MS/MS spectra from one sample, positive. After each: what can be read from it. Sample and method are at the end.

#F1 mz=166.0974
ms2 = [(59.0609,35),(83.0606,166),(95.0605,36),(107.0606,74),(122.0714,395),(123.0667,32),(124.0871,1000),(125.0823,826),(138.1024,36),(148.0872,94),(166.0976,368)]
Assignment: Losses from the precursor: C2H2O to 124.0871. Peaks explained: 148.0872 C8H10N3+, 124.0871 C6H10N3+, 122.0714 C6H8N3+, 83.0606 C4H7N2+. Likely formula C8H11N3O ([M+H]+, ion C8H12N3O+). Confidence 0.88. tR 7.6 min.
Candidates for C8H11N3O [M+H]+, with the chance of each: N-[(2-methylpyrimidin-4-yl)methyl]acetamide, CC(=O)NCc1ccnc(C)n1 0.05 | CC(=O)Cc1cnc(C)nc1N (in silico) 0.05 | Cc1ncc(CCC=O)c(N)n1 (in silico) 0.03 | something else 0.87

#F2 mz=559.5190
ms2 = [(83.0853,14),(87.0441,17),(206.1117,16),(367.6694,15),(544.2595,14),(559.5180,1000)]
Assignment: Main product ions: 87.0441 C4H7O2+, 83.0853 C6H11+. Ion formula probably C36H67N2O2+. tR 7.6 min.

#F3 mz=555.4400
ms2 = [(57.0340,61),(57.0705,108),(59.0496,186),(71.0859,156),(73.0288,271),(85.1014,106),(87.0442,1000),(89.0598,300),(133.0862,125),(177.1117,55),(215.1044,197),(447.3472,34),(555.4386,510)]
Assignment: Small ions: 89.0598 C4H9O2+, 87.0442 C4H7O2+, 85.1014 C6H13+, 73.0288 C3H5O2+, 71.0859 C5H11+, 59.0496 C3H7O+, 57.0705 C4H9+, 57.0340 C3H5O+. No formula scored well. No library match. tR 7.6 min.

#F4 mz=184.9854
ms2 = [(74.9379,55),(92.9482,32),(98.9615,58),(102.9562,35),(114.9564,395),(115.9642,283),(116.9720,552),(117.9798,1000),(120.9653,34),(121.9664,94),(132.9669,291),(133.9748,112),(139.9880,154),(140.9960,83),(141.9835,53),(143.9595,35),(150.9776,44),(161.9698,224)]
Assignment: Likely inorganic or metal-containing ion. Confidence 0.80. tR 7.6 min.

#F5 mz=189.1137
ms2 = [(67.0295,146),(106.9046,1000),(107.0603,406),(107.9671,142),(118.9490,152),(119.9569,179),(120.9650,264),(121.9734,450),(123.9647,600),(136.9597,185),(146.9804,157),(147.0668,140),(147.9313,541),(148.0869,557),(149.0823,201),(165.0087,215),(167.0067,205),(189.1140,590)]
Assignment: Losses from the precursor: C3H6 to 147.0668. Ion formula probably C10H13N4+. The call may need more than this one scan. Some main peaks are unassigned, so the spectrum may be mixed. tR 7.6 min.

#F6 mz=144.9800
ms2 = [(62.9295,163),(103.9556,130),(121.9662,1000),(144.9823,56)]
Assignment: Likely inorganic or metal-containing ion. A better scan would help confirm this. Confidence 0.54. tR 7.6 min.

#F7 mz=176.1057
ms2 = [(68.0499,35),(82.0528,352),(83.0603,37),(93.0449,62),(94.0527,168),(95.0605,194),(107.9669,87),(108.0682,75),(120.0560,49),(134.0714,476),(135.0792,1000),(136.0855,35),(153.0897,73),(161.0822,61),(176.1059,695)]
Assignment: No formula scored well. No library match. tR 7.6 min.

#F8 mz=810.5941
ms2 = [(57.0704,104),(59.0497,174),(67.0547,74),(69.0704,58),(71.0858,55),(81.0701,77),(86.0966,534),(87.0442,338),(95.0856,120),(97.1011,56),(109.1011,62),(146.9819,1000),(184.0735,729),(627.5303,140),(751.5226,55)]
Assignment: Ion formula probably C46H85NO8P+. A better scan would help confirm this. Confidence 0.74. tR 7.6 min.

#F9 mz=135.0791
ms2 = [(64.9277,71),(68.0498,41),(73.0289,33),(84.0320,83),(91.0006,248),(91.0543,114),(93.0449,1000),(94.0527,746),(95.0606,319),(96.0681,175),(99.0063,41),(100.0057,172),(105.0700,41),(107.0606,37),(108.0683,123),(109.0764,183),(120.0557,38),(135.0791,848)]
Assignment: Losses from the precursor: HCN to 108.0683. Small ions: 95.0606 C5H7N2+, 93.0449 C5H5N2+, 91.0543 C7H7+. No formula scored well. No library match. tR 7.7 min.

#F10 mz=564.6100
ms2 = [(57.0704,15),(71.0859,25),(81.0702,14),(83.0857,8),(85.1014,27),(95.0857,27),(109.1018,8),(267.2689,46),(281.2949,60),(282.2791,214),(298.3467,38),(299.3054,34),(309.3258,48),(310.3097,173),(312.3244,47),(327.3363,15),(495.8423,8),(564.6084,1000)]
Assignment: Small ions: 95.0857 C7H11+, 85.1014 C6H13+, 81.0702 C6H9+, 71.0859 C5H11+, 57.0704 C4H9+. Tentative formulas, best first: C38H78NO+ 0.26. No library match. tR 7.7 min.

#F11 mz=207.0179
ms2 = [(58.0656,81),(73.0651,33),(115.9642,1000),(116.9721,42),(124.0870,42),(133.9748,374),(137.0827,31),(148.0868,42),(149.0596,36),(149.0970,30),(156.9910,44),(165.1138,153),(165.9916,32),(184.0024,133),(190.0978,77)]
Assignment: Likely inorganic or metal-containing ion. A better scan would help confirm this. Confidence 0.75. tR 7.7 min.

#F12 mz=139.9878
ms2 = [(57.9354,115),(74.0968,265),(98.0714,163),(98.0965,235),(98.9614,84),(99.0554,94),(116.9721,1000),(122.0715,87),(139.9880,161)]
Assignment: Probably not a sample metabolite as such: nickel adduct ion, NiC4H6N2+. Confidence 0.60. tR 7.7 min.

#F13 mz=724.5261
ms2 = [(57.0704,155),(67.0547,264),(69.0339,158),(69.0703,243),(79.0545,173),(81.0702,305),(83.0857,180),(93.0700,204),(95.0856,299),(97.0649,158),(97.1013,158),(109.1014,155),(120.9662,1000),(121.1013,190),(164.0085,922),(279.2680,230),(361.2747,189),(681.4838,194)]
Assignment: Ion formula probably C41H75NO7P+. A better scan would help confirm this. Confidence 0.88. tR 7.7 min.

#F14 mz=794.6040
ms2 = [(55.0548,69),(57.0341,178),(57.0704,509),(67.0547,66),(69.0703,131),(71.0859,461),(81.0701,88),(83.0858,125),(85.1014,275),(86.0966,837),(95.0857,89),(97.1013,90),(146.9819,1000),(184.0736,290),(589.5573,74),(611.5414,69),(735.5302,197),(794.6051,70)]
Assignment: Losses from the precursor: C3H9N to 735.5302. Ion formula C46H85NO7P+; adduct and structure open. A better scan would help confirm this. Confidence 0.95. tR 7.7 min.

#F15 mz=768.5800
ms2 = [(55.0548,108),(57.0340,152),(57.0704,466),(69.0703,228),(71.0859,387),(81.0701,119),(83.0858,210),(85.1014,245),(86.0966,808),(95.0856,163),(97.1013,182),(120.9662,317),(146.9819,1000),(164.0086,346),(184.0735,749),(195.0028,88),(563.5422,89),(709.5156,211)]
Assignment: Small ions: 97.1013 C7H13+, 95.0856 C7H11+, 86.0966 C5H12N+, 85.1014 C6H13+, 83.0858 C6H11+, 71.0859 C5H11+, 69.0703 C5H9+, 57.0704 C4H9+. No formula scored well. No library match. tR 7.7 min.

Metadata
Organism: Homo sapiens
MS platform: Q Exactive
This injection: material: vagina; clinical group: healthy; extract: ethanol-water (9:1); method: C18 positive ESI, Q Exactive
Title: Amerindians UrbanizationGradient
